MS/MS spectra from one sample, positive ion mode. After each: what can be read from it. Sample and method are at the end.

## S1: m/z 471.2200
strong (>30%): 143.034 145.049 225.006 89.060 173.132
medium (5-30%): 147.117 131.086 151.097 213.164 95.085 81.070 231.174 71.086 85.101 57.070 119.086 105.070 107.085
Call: Fragments with one fitting formula: 173.132 C13H17+, 151.097 C6H15O4+, 147.117 C11H15+, 145.049 C6H9O4+, 143.034 C6H7O4+, 131.086 C10H11+, 119.086 C9H11+, 107.085 C8H11+, 105.070 C8H9+, 95.085 C7H11+, 89.060 C4H9O2+, 85.101 C6H13+, 81.070 C6H9+, 71.086 C5H11+, 57.070 C4H9+. Commonly read as 89.060 (polyethylene glycol unit), though other structures fit. Elutes at 335 s.

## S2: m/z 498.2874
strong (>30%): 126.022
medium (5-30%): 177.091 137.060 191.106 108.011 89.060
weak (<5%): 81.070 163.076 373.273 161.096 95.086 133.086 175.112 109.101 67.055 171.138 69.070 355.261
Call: Ion C26H44NO6S+, likely [M+H]+ of C26H43NO6S; structure open. Confidence 0.84. Elutes at 336 s.
Peak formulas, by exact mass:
  373.273 C24H37O3+
  191.106 C12H15O2+
  177.091 C11H13O2+
  163.076 C10H11O2+
  161.096 C11H13O+
  137.060 C8H9O2+
  126.022 C2H8NO3S+
  108.011 C2H6NO2S+
  81.070 C6H9+

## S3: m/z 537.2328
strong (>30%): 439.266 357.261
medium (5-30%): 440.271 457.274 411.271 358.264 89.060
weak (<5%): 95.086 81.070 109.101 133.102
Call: Ion C22H42NaO11S+, likely [M+Na]+ of C22H42O11S; structure open. Likely class: Fatty Acyls. Confidence 0.76. Elutes at 336 s.
Possible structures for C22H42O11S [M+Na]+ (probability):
  CCCCCCCCCCOCCOCCOCCOCCOC(=O)CC(C(=O)O)S(=O)(=O)O (in silico) (0.10)
  CCCCCCCCCCOCCOCCOCCOCCOC(=O)C(CC(=O)O)S(=O)(=O)O (in silico) (0.06)
  O=C(CC(C(=O)O)S(=O)(=O)O)OCCCCCCCCCCCCOCCOCCOCCO (0.04)
  none of these (0.80)
Peak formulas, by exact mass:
  439.266 C22H40NaO7+ (H2O4S lost)
  411.271 C21H40NaO6+
  357.261 C18H38NaO5+
  89.060 C4H9O2+

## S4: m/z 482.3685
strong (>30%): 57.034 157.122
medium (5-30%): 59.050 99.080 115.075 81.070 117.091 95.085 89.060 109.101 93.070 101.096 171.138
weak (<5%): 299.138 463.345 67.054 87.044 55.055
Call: Ion C24H52NO8+, likely [M+NH4]+ of C24H48O8; structure open. Confidence 0.87. Elutes at 338 s.
Possible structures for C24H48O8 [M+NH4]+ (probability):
  C=CCOCC(C)OCC(C)OCC(C)OCC(C)OCC(C)OCC(C)OCC(C)O (in silico) (0.10)
  1,5,9,13,17,21,25,29-octaoxacyclodotriacontane, C1COCCCOCCCOCCCOCCCOCCCOCCCOCCCOC1 (0.08)
  none of these (0.82)
Peak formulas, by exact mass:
  171.138 C10H19O2+
  157.122 C9H17O2+
  117.091 C6H13O2+
  115.075 C6H11O2+
  109.101 C8H13+
  101.096 C6H13O+
  99.080 C6H11O+
  95.085 C7H11+
  93.070 C7H9+
  89.060 C4H9O2+
  81.070 C6H9+
  59.050 C3H7O+
  57.034 C3H5O+

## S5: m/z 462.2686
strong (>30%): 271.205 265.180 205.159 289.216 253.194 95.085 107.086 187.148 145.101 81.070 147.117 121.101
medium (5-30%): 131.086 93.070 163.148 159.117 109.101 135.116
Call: Ion C22H40NO9+, likely [M+NH4]+ of C22H36O9; structure open. This scan alone may not settle the call. Confidence 0.91. Elutes at 339 s.
Peak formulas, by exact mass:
  289.216 C19H29O2+
  271.205 C19H27O+
  265.180 C16H25O3+
  253.194 C19H25+
  205.159 C14H21O+
  187.148 C14H19+
  163.148 C12H19+
  159.117 C12H15+
  147.117 C11H15+
  145.101 C11H13+
  135.116 C10H15+
  131.086 C10H11+
  121.101 C9H13+
  109.101 C8H13+
  107.086 C8H11+
  95.085 C7H11+
  93.070 C7H9+
  81.070 C6H9+

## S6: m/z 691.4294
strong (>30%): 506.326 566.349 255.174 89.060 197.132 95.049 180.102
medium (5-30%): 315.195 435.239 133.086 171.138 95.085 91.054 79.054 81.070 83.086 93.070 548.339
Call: Fragments with one fitting formula: 171.138 C10H19O2+, 95.085 C7H11+, 95.049 C6H7O+, 93.070 C7H9+, 91.054 C7H7+, 89.060 C4H9O2+, 83.086 C6H11+, 81.070 C6H9+, 79.054 C6H7+. Commonly read as 89.060 (polyethylene glycol unit), though other structures fit. Elutes at 339 s.

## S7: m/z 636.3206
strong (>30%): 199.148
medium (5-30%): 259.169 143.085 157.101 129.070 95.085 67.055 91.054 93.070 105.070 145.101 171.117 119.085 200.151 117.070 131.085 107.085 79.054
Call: Candidate ion formulas, none certain: C29H50NO14+, score 0.65. The first would be C29H46O14 as [M+NH4]+. Assuming C29H50NO14+: main product ions: 259.169 C17H23O2+, 199.148 C15H19+, 171.117 C13H15+, 157.101 C12H13+, 145.101 C11H13+, 143.085 C11H11+, 131.085 C10H11+, 129.070 C10H9+, 119.085 C9H11+, 117.070 C9H9+, 107.085 C8H11+, 105.070 C8H9+, 95.085 C7H11+, 93.070 C7H9+, 91.054 C7H7+, 79.054 C6H7+, 67.055 C5H7+. Elutes at 339 s.

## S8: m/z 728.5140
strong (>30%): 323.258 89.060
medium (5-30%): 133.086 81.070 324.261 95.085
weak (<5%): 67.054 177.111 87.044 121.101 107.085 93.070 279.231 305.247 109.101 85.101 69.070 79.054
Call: Ion formula probably C36H74NO13+. Confidence 0.51. Elutes at 340 s.
Peak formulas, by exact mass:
  323.258 C20H35O3+
  177.111 C8H17O4+
  95.085 C7H11+
  89.060 C4H9O2+
  87.044 C4H7O2+
  81.070 C6H9+
  67.054 C5H7+

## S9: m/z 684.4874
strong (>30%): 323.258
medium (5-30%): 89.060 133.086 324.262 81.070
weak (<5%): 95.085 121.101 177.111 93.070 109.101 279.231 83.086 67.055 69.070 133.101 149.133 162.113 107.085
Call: Candidate ion formulas, none certain: C34H70NO12+, score 0.45. Fragments with one fitting formula: 89.060 C4H9O2+, 81.070 C6H9+. Commonly read as 89.060 (polyethylene glycol unit), though other structures fit. Elutes at 341 s.

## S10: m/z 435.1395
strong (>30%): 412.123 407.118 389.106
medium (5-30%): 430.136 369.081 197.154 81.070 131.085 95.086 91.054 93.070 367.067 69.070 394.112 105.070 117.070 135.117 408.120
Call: Fragments with one fitting formula: 135.117 C10H15+, 131.085 C10H11+, 117.070 C9H9+, 105.070 C8H9+, 95.086 C7H11+, 93.070 C7H9+, 91.054 C7H7+, 81.070 C6H9+, 69.070 C5H9+. Elutes at 341 s.

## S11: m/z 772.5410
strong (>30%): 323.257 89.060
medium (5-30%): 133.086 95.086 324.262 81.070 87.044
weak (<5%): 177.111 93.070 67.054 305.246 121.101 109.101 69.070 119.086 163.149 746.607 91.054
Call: Fragments with one fitting formula: 95.086 C7H11+, 89.060 C4H9O2+, 87.044 C4H7O2+, 81.070 C6H9+. Commonly read as 89.060 (polyethylene glycol unit), though other structures fit. Elutes at 342 s.

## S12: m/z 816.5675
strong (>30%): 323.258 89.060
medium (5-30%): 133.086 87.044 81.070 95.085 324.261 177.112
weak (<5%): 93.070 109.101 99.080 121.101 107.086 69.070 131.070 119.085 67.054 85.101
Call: Ion formula probably C40H82NO15+. The call may need more than this one scan. Confidence 0.67. Elutes at 342 s.
Possible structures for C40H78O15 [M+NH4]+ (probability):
  CCCCCCCC(=O)OCCOCCOCCOCCOCCOCCOCCOCCOCCOCCOCCOCCOC(=O)CCCCCCC (0.27)
  CCCCCCCCCC(=O)OCCOCCOCCOCCOCCOCCOCCOCCOCCOCCOCCOCCOC(=O)CCCCC (0.07)
  CCCCC(CC)C(=O)OCCOCCOCCOCCOCCOCCOCCOCCOCCOCCOCCOCCOC(=O)C(CC)CCCC (0.07)
  CCCCCCCC(=O)OCCOCCOCCOCCOCCOCCOCCOCCOCCOCCOCCOCCOC(=O)C(CC)CCCC (0.06)
  none of these (0.53)
Peak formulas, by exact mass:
  323.258 C20H35O3+
  177.112 C8H17O4+
  95.085 C7H11+
  89.060 C4H9O2+
  87.044 C4H7O2+
  81.070 C6H9+

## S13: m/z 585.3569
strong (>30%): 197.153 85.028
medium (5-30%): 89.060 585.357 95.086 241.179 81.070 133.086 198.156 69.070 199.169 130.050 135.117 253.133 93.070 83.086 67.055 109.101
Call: Fragments with one fitting formula: 135.117 C10H15+, 130.050 C5H8NO3+, 109.101 C8H13+, 95.086 C7H11+, 93.070 C7H9+, 89.060 C4H9O2+, 85.028 C4H5O2+, 83.086 C6H11+, 81.070 C6H9+, 69.070 C5H9+, 67.055 C5H7+. Commonly read as 89.060 (polyethylene glycol unit), though other structures fit. Elutes at 342 s.

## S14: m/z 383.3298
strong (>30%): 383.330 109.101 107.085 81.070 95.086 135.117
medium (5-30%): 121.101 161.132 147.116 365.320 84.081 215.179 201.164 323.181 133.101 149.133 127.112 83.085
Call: Precursor loses H2O to 365.320. Fragments with one fitting formula: 161.132 C12H17+, 149.133 C11H17+, 147.116 C11H15+, 135.117 C10H15+, 127.112 C8H15O+, 121.101 C9H13+, 109.101 C8H13+, 107.085 C8H11+, 95.086 C7H11+, 84.081 C5H10N+, 83.085 C6H11+, 81.070 C6H9+. Commonly read as 84.081 (lysine or pipecolate immonium), though other structures fit. Elutes at 347 s.

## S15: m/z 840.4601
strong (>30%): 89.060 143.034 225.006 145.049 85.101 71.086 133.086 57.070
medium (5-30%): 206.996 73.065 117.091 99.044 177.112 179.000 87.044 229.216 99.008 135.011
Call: Ion formula probably C36H74NO18S+. Confidence 0.68. Elutes at 348 s.
Peak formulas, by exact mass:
  229.216 C14H29O2+
  225.006 C6H9O7S+
  206.996 C6H7O6S+
  179.000 C5H7O5S+
  177.112 C8H17O4+
  145.049 C6H9O4+
  143.034 C6H7O4+
  135.011 C4H7O3S+
  117.091 C6H13O2+
  99.044 C5H7O2+
  99.008 C4H3O3+
  89.060 C4H9O2+
  87.044 C4H7O2+
  85.101 C6H13+
  73.065 C4H9O+
  71.086 C5H11+
  57.070 C4H9+

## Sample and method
Sample origin: Homo sapiens
Mass spectrometer: Q Exactive
Extract: ethanol-water (9:1)
Time: visit 1
Treatment: baseline (normal sleep)
Material: stool
Method: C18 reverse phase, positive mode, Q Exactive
Dataset: ONR Primary - Stool
Tags: metabolomics, GNPS, Humans, Sleep
